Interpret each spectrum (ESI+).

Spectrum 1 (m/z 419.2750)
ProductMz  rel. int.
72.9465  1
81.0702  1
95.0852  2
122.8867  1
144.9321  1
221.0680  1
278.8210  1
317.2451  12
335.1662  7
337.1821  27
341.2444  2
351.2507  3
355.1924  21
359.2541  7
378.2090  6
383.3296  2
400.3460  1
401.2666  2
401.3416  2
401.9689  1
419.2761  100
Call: Ion formula probably C23H40NaO5+. Another ion of the same compound would help confirm this. It comes off at 7.7 min.

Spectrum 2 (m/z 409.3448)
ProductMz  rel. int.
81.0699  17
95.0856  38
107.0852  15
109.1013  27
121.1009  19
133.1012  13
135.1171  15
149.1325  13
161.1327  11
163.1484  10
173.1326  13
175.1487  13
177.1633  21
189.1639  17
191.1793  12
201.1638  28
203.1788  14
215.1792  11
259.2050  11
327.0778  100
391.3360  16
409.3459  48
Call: Composition C29H45O+; not identified further. It comes off at 7.8 min.
Annotated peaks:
  81.0699 C6H9+
  95.0856 C7H11+
  107.0852 C8H11+
  109.1013 C8H13+
  121.1009 C9H13+
  133.1012 C10H13+
  135.1171 C10H15+
  149.1325 C11H17+
  161.1327 C12H17+
  163.1484 C12H19+
  173.1326 C13H17+
  175.1487 C13H19+
  177.1633 C13H21+
  189.1639 C14H21+
  191.1793 C14H23+
  201.1638 C15H21+
  203.1788 C15H23+
  215.1792 C16H23+
  259.2050 C18H27O+
  391.3360 C29H43+
  409.3459 C29H45O+ precursor

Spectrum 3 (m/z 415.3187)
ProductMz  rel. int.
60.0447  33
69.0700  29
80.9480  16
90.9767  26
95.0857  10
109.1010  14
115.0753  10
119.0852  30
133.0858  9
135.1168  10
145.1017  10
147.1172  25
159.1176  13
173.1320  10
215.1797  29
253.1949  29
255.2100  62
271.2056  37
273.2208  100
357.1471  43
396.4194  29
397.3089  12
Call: Composition C27H43O3+; not identified further. This scan alone may not settle the call. It comes off at 8.0 min.
Ranked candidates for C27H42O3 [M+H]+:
  Smilagenone, CC1CCC2(OC1)OC1CC3C4CCC5CC(=O)CCC5(C)C4CCC3(C)C1C2C, p=20%
  CC1CCC2(OC1)OC1C(=O)C3C4CCC5CCCCC5(C)C4CCC3(C)C1C2C, p=4%
  something else, p=76%
Annotated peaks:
  69.0700 C5H9+
  95.0857 C7H11+
  109.1010 C8H13+
  115.0753 C6H11O2+
  119.0852 C9H11+
  135.1168 C10H15+
  145.1017 C11H13+
  147.1172 C11H15+
  159.1176 C12H15+
  173.1320 C13H17+
  215.1797 C16H23+
  253.1949 C19H25+
  255.2100 C19H27+
  271.2056 C19H27O+
  273.2208 C19H29O+
  397.3089 C27H41O2+

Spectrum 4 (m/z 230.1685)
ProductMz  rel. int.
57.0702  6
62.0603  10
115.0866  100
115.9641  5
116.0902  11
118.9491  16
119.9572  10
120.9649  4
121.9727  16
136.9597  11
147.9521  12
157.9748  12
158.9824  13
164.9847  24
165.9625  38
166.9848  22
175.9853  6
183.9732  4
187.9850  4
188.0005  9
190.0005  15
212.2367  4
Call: Composition C10H21N4O2+; not identified further. The selected precursor is its M+1 isotope peak. It comes off at 8.0 min.

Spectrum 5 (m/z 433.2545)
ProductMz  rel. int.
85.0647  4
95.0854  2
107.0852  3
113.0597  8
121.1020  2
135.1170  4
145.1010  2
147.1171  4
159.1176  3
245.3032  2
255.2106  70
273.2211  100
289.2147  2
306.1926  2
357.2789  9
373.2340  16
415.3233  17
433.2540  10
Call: Precursor loses C2H4O2 to 373.2340. Low-mass fragments fit 113.0597 C6H9O2+. Candidate ion formulas, none certain: C23H38NaO6+ (68% of fragment height). It comes off at 8.2 min.

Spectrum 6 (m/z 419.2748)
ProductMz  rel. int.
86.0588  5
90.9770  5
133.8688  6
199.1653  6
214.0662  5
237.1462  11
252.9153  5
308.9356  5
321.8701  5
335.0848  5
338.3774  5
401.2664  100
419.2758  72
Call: Ion C21H35N6O3+, likely [M+H]+ of C21H34N6O3; structure open. It comes off at 8.3 min.
Ranked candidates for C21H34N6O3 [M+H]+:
  CC(=O)NCCNC(=O)C1CN2CCC1CC2Cn1cc(C2(O)CCCCC2)nn1, p=39%
  something else, p=61%
Annotated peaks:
  237.1462 C10H17N6O+
  401.2664 C21H33N6O2+
  419.2758 C21H35N6O3+ precursor

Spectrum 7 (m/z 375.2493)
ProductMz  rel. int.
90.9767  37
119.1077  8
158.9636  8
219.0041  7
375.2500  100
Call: Ion formula probably C21H36NaO4+. It comes off at 8.3 min.

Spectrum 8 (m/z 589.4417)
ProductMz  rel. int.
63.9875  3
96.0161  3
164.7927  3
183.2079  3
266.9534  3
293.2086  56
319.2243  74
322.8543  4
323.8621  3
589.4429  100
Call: Ion formula probably C34H62NaO6+. It comes off at 8.4 min.
Annotated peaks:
  293.2086 C16H30NaO3+
  319.2243 C18H32NaO3+
  589.4429 C34H62NaO6+ precursor

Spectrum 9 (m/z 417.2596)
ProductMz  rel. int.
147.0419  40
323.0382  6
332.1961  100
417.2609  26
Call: Ion formula probably C23H38NaO5+. It comes off at 8.6 min.
Annotated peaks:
  147.0419 C7H8NaO2+
  332.1961 C18H29NaO4+•
  417.2609 C23H38NaO5+ precursor

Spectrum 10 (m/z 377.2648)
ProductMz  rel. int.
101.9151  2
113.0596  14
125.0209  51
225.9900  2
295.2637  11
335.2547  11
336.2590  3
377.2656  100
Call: Precursor loses C2H2O to 335.2547. Low-mass fragments fit 113.0596 C6H9O2+. Candidate ion formulas, none certain: C21H38NaO4+ (80% of fragment height). It comes off at 8.7 min.

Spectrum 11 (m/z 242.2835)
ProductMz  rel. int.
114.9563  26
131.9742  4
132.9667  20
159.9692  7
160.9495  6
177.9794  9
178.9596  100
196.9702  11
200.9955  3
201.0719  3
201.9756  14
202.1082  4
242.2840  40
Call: Ion formula probably C16H36N+. The call may need more than this one scan. Much of the strong signal is not assigned to this ion. It comes off at 12.0 min.

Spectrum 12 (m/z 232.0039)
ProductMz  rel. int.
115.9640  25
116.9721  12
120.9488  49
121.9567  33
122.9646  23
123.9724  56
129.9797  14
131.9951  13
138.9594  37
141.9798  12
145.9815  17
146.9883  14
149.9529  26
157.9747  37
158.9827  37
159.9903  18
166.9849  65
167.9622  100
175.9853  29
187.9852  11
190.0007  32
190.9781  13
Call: Likely inorganic or metal-containing ion. It comes off at 12.0 min.

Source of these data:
Source: Gorilla gorilla
MS platform: Q Exactive
Preparation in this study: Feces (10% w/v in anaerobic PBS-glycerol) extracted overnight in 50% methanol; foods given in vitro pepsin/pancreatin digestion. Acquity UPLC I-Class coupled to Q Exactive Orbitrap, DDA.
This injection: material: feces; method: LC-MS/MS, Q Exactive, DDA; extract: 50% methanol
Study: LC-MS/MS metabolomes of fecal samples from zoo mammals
